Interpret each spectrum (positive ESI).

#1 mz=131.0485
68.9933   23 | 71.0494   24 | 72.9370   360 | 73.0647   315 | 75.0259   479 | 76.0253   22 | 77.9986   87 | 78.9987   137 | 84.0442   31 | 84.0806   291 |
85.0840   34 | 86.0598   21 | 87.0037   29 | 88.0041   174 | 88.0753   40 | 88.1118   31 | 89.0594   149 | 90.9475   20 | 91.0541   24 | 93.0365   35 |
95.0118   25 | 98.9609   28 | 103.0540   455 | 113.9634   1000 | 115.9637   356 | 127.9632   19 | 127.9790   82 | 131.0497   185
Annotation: Losses from the precursor: CO to 103.0540. By mass alone: 103.0540 C8H7+, 84.0806 C5H10N+. Often a marker: 84.0806 (lysine or pipecolate immonium); isomers are possible. No formula scored well. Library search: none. tR 8.4 min.

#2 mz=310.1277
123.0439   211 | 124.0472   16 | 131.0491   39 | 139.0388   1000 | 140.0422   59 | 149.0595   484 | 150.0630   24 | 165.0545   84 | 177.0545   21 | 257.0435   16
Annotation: [M+NH4]+ of C15H16O6; best candidate, uncertain: Oc1cc(O)c(CC(O)Cc2ccc(O)c(O)c2)c(O)c1. Class: Linear 1,3-diarylpropanoids. (p = 0.63). tR 8.4 min.
Possible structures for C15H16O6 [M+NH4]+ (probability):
  Oc1cc(O)c(CC(O)Cc2ccc(O)c(O)c2)c(O)c1 (63%)
  Oc1cc(O)cc(CC(O)Cc2c(O)cc(O)cc2O)c1 (3%)
  not listed (34%)
Peaks:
  m/z 123.0439 C7H7O2+ (C8H13NO4 lost)
  m/z 139.0388 C7H7O3+ (C8H13NO3 lost)
  m/z 149.0595 C9H9O2+ (C6H11NO4 lost)
  m/z 165.0545 C9H9O3+ (C6H11NO3 lost)

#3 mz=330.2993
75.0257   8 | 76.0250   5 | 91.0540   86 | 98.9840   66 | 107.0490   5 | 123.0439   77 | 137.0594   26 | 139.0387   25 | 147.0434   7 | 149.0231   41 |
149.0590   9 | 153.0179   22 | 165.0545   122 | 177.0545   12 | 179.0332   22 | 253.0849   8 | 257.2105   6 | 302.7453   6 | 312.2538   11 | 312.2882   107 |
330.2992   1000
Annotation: C19H40NO3+; most likely C19H39NO3 as [M+H]+. No structure assigned. tR 8.4 min.

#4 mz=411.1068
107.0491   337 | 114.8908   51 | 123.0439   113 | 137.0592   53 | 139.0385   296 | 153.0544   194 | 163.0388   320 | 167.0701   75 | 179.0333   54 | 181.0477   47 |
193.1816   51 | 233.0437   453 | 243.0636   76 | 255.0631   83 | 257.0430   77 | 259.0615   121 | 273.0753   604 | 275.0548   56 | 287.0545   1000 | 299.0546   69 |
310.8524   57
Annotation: Ion formula probably C22H19O8+. (p = 0.81). tR 8.5 min.
Possible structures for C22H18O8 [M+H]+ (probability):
  O=C1c2c(cc(O)c(Cc3ccc(O)cc3)c2O)OC(c2ccc(O)c(O)c2)C1O (13%)
  O=C1c2c(O)cc(O)c(Cc3ccc(O)cc3)c2OC(c2ccc(O)c(O)c2)C1O (6%)
  not listed (81%)
Peaks:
  m/z 107.0491 C7H7O+
  m/z 123.0439 C7H7O2+
  m/z 137.0592 C8H9O2+
  m/z 139.0385 C7H7O3+
  m/z 153.0544 C8H9O3+
  m/z 163.0388 C9H7O3+
  m/z 167.0701 C9H11O3+
  m/z 179.0333 C9H7O4+
  m/z 233.0437 C12H9O5+ (C10H10O3 lost)
  m/z 257.0430 C14H9O5+ (C8H10O3 lost)
  m/z 273.0753 C15H13O5+ (C7H6O3 lost)
  m/z 275.0548 C14H11O6+ (C8H8O2 lost)
  m/z 287.0545 C15H11O6+ (C7H8O2 lost)
  m/z 299.0546 C16H11O6+ (C6H8O2 lost)

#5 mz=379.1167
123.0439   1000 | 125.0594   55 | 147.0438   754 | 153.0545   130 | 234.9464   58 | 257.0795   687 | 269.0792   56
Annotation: Ion formula probably C22H19O6+. (p = 0.83). tR 8.5 min.
Peaks:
  m/z 123.0439 C7H7O2+
  m/z 125.0594 C7H9O2+
  m/z 147.0438 C9H7O2+
  m/z 153.0545 C8H9O3+
  m/z 257.0795 C15H13O4+ (C7H6O2 lost)

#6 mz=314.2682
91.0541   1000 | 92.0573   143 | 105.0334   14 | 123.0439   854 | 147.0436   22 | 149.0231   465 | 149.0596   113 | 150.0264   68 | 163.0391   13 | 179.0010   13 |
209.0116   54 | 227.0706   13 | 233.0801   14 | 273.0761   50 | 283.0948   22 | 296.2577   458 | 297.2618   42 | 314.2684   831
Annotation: Losses from the precursor: H2O to 296.2577. By mass alone: 91.0541 C7H7+. Often a marker: 91.0541 (benzyl or tropylium); isomers are possible. No formula scored well. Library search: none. tR 8.6 min.

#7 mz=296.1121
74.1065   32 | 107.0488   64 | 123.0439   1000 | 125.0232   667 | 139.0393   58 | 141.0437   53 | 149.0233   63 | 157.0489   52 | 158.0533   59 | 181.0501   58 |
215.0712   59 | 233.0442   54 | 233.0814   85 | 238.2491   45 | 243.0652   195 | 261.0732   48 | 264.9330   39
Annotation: Ion formula probably C14H18NO6+. (p = 0.85). tR 8.6 min.
Peaks:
  m/z 107.0488 C7H7O+ (C7H11NO5 lost)
  m/z 123.0439 C7H7O2+ (C7H11NO4 lost)
  m/z 125.0232 C6H5O3+ (C8H13NO3 lost)
  m/z 139.0393 C7H7O3+ (C7H11NO3 lost)
  m/z 149.0233 C8H5O3+ (C6H13NO3 lost)
  m/z 157.0489 C7H9O4+ (C7H9NO2 lost)
  m/z 181.0501 C9H9O4+ (C5H9NO2 lost)
  m/z 233.0442 C12H9O5+ (C2H9NO lost)
  m/z 233.0814 C13H13O4+ (CH5NO2 lost)
  m/z 243.0652 C14H11O4+ (2 H2O + NH3 lost)

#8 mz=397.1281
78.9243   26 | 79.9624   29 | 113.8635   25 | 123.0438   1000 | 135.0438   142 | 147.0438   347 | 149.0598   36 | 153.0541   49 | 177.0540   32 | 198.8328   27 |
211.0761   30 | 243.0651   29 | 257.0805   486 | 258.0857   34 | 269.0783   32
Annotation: Ion formula probably C22H21O7+. This ion alone may not settle the call. (p = 0.67). tR 8.6 min.
Peaks:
  m/z 123.0438 C7H7O2+
  m/z 135.0438 C8H7O2+
  m/z 147.0438 C9H7O2+
  m/z 153.0541 C8H9O3+
  m/z 257.0805 C15H13O4+ (C7H8O3 lost)

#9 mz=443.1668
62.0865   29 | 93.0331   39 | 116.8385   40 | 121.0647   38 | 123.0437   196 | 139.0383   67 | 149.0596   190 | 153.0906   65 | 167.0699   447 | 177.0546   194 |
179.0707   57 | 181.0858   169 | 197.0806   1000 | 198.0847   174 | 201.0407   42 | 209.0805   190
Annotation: Ion formula probably C22H28NaO8+. (p = 0.51). tR 8.6 min.
Peaks:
  m/z 123.0437 C7H7O2+
  m/z 139.0383 C7H7O3+
  m/z 149.0596 C9H9O2+
  m/z 153.0906 C9H13O2+
  m/z 167.0699 C9H11O3+
  m/z 177.0546 C10H9O3+
  m/z 179.0707 C10H11O3+
  m/z 181.0858 C10H13O3+
  m/z 197.0806 C10H13O4+
  m/z 209.0805 C11H13O4+

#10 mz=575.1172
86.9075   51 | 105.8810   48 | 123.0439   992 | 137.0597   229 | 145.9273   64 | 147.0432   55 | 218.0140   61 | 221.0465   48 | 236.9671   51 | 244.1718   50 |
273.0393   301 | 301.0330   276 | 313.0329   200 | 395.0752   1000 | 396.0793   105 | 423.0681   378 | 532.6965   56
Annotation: Likely O=C1Oc2cc(O)c3c(c2C12c1c(O)cc(O)cc1OC2c1ccc(O)c(O)c1)OC(c1ccc(O)c(O)c1)C(O)C3 or a close isomer (C30H22O12, [M+H]+). (p = 0.72). tR 8.6 min.
Possible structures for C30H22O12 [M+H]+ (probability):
  O=C1Oc2cc(O)c3c(c2C12c1c(O)cc(O)cc1OC2c1ccc(O)c(O)c1)OC(c1ccc(O)c(O)c1)C(O)C3 (50%)
  O=C1Oc2c3c(cc(O)c2C12c1c(O)cc(O)cc1OC2c1ccc(O)c(O)c1)OC(c1ccc(O)c(O)c1)C(O)C3 (6%)
  O=C1C2c3c(O)cc(O)cc3OC1(c1ccc(O)c(O)c1)Oc1cc(O)c3c(c12)OC(c1ccc(O)c(O)c1)C(O)C3 (in silico) (4%)
  not listed (40%)
Peaks:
  m/z 123.0439 C7H7O2+
  m/z 137.0597 C8H9O2+
  m/z 147.0432 C9H7O2+
  m/z 273.0393 C14H9O6+
  m/z 301.0330 C15H9O7+
  m/z 313.0329 C16H9O7+
  m/z 395.0752 C21H15O8+ (C9H8O4 lost)

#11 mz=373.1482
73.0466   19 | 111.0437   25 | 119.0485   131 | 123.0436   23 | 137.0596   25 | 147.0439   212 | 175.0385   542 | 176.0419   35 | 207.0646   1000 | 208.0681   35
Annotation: Tentatively COc1cc(C=CC(=O)OCC(O)COCC(O)CO)cc(OC)c1O or a related isomer (C17H24O9, [M+H]+). Class: Cinnamic acids and derivatives. (p = 0.51). tR 8.6 min.
Possible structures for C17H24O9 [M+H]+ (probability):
  COc1cc(C=CC(=O)OCC(O)COCC(O)CO)cc(OC)c1O (5%)
  COc1cc(C=CC(=O)OCC(O)COC(CO)CO)cc(OC)c1O (5%)
  not listed (90%)
Peaks:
  m/z 119.0485 C8H7O+
  m/z 147.0439 C9H7O2+
  m/z 175.0385 C10H7O3+ (C7H18O6 lost)
  m/z 207.0646 C11H11O4+ (C6H14O5 lost)

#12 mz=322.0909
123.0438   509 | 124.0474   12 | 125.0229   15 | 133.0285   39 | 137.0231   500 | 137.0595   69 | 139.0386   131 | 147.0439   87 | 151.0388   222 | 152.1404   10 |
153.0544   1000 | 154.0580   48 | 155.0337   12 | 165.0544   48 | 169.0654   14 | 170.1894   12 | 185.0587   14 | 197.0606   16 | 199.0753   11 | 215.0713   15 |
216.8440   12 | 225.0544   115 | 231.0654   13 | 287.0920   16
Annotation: Tentative formulas, best first: C15H16NO7+ (score 0.57, explains 86%). If C15H16NO7+: peaks explained: 225.0544 C14H9O3+, 165.0544 C9H9O3+, 153.0544 C8H9O3+, 151.0388 C8H7O3+, 147.0439 C9H7O2+, 139.0386 C7H7O3+, 137.0595 C8H9O2+, 137.0231 C7H5O3+, 123.0438 C7H7O2+. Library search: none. tR 8.6 min.

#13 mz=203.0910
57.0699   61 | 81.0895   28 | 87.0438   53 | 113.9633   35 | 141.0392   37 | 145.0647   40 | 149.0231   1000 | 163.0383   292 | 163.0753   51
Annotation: Ion formula probably C9H15O5+. This ion alone may not settle the call. Some main peaks are unassigned, so the spectrum may be mixed. tR 8.6 min.

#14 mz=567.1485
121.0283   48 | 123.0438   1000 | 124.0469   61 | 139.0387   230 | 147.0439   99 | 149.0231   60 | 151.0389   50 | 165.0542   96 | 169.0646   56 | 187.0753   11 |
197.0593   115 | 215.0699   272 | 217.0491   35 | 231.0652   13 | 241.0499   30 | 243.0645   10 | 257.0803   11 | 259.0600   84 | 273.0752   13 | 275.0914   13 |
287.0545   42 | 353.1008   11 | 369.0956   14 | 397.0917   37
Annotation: Ion formula probably C29H27O12+. (p = 0.51). tR 8.6 min.
Peaks:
  m/z 121.0283 C7H5O2+
  m/z 123.0438 C7H7O2+
  m/z 139.0387 C7H7O3+
  m/z 147.0439 C9H7O2+
  m/z 149.0231 C8H5O3+
  m/z 151.0389 C8H7O3+
  m/z 165.0542 C9H9O3+
  m/z 169.0646 C12H9O+
  m/z 197.0593 C13H9O2+
  m/z 215.0699 C13H11O3+
  m/z 259.0600 C14H11O5+
  m/z 287.0545 C15H11O6+

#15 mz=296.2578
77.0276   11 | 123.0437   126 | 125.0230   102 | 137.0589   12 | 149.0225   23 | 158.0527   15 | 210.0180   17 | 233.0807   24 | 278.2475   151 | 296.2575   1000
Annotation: C18H34NO2+; most likely C18H33NO2 as [M+H]+. No structure assigned. (p = 0.74). tR 8.7 min.
Peaks:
  m/z 123.0437 C7H7O2+ (C11H27N lost)
  m/z 137.0589 C8H9O2+ (C10H25N lost)
  m/z 278.2475 C18H32NO+ (H2O lost)
  m/z 296.2575 C18H34NO2+ (precursor)

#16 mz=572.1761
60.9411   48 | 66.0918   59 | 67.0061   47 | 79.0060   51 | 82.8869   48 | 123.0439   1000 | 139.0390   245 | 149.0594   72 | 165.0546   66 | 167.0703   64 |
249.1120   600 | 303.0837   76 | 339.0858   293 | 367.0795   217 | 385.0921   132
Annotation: By mass alone: 139.0390 C7H7O3+, 123.0439 C7H7O2+. No formula scored well. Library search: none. tR 8.7 min.

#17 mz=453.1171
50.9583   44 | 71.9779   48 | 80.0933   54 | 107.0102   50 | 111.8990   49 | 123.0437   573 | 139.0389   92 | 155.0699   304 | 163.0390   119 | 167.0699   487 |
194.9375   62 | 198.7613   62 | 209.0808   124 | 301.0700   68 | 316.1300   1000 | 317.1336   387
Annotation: Ion formula probably C24H21O9+. Class: Flavonoids. (p = 0.65). tR 8.8 min.
Possible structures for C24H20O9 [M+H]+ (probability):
  Cinchonain-Ib, O=C1CC(c2ccc(O)c(O)c2)c2c(cc(O)c3c2OC(c2ccc(O)c(O)c2)C(O)C3)O1 (38%)
  O=C1CC(c2ccc(O)c(O)c2)c2c(cc(O)c3c2OC(c2cc(O)cc(O)c2)C(O)C3)O1 (5%)
  O=C1CC(c2ccc(O)c(O)c2)c2c(cc3c(c2O)CC(O)C(c2ccc(O)c(O)c2)O3)O1 (4%)
  not listed (53%)
Peaks:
  m/z 123.0437 C7H7O2+
  m/z 139.0389 C7H7O3+
  m/z 155.0699 C8H11O3+
  m/z 163.0390 C9H7O3+
  m/z 167.0699 C9H11O3+
  m/z 209.0808 C11H13O4+
  m/z 301.0700 C16H13O6+ (C8H8O3 lost)

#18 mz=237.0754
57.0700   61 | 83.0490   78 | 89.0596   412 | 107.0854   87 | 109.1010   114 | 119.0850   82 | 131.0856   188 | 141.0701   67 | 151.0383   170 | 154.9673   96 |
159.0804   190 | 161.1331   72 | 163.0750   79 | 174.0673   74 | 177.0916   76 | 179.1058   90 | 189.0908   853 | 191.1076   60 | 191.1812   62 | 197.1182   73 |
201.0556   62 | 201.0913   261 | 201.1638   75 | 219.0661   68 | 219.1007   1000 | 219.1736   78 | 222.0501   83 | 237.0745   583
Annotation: Ion formula probably C12H13O5+. tR 8.8 min.

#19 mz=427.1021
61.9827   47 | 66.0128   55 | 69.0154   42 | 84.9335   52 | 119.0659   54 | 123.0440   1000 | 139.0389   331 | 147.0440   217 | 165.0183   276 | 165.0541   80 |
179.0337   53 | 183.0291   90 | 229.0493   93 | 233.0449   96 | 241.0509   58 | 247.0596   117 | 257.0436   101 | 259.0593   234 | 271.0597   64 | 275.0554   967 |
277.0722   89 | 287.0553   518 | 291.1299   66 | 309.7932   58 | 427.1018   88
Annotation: C22H19O9+; most likely C22H18O9 as [M+H]+. No structure assigned. (p = 0.83). tR 8.8 min.
Peaks:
  m/z 123.0440 C7H7O2+
  m/z 139.0389 C7H7O3+
  m/z 147.0440 C9H7O2+
  m/z 165.0183 C8H5O4+
  m/z 165.0541 C9H9O3+
  m/z 179.0337 C9H7O4+
  m/z 183.0291 C8H7O5+
  m/z 229.0493 C13H9O4+ (C9H10O5 lost)
  m/z 233.0449 C12H9O5+ (C10H10O4 lost)
  m/z 247.0596 C13H11O5+ (C9H8O4 lost)
  m/z 257.0436 C14H9O5+ (C8H10O4 lost)
  m/z 259.0593 C14H11O5+ (C8H8O4 lost)
  m/z 271.0597 C15H11O5+ (C7H8O4 lost)
  m/z 275.0554 C14H11O6+ (C8H8O3 lost)
  m/z 287.0553 C15H11O6+ (C7H8O3 lost)
  m/z 427.1018 C22H19O9+ (precursor)

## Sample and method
Listed for the study as a whole: Aspergillaceae sp., Meruliaceae sp.
MS platform: Q Exactive Plus
Preparation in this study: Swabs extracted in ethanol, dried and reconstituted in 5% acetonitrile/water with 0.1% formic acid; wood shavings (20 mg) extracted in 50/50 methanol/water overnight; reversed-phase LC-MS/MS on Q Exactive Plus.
Material: unwetted wood shavings
Extract: 50/50 methanol/water
Dataset: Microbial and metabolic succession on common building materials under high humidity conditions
